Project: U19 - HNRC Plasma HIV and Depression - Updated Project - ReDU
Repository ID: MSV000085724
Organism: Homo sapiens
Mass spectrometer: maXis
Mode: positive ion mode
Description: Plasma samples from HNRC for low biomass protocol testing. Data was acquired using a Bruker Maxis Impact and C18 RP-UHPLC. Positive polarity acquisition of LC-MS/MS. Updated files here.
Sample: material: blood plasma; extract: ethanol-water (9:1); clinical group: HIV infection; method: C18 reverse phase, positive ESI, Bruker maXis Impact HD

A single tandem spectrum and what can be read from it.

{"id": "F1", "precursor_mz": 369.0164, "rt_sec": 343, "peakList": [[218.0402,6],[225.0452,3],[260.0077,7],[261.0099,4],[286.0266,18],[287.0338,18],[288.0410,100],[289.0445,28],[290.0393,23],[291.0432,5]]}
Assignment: Ranked ion formulas (unconfirmed): C12H14KN2O7S+, score 0.15.
